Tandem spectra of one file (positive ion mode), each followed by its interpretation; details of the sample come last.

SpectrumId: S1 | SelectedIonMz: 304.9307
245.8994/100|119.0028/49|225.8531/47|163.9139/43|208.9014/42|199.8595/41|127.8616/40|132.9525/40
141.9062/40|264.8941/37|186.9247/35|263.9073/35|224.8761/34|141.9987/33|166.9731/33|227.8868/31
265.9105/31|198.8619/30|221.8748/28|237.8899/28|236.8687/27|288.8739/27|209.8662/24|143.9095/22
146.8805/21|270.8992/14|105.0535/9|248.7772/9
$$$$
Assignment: Losses from the precursor: C5H8 to 236.8687, C2H8NO4P to 163.9139. No confident formula. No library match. tR 9.8 min.

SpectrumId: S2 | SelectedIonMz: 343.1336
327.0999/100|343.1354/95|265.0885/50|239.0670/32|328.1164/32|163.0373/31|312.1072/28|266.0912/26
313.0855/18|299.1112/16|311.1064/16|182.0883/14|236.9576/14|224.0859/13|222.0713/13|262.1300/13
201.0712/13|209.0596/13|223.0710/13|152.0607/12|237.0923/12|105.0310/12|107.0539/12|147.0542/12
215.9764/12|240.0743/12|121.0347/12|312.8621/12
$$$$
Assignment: Losses from the precursor: CH4O to 311.1064, C6H6 to 265.0885. No confident formula. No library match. tR 5.6 min.

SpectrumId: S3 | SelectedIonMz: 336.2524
224.1284/100 C12H18NO3+|150.0908/36 C9H12NO+|336.2559/35 C20H34NO3+ precursor|225.1298/25|195.0874/21|194.0818/18 C10H12NO3+|152.1039/16|151.0954/15
224.0518/15|196.0959/11 C10H14NO3+|155.0921/10|140.9949/10|146.9723/9|213.0876/9|162.1352/9|137.0992/9
110.0995/9|109.0712/8|109.1001/8 C8H13+|173.0323/8|180.0423/8|237.1416/8|97.0620/8|107.0746/8
161.0321/8|226.1382/8|277.1492/7|135.0607/7
$$$$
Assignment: Ion formula probably C20H34NO3+. Confidence 0.89. tR 7.1 min.

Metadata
Instrument: maXis
Study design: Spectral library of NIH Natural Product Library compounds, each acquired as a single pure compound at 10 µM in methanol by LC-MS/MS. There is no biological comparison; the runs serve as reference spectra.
Run type: standard
Material: natural product library compound MLS002695239
Method: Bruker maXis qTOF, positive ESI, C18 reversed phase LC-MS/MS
Data set: NIH Natural Products Library
Accession: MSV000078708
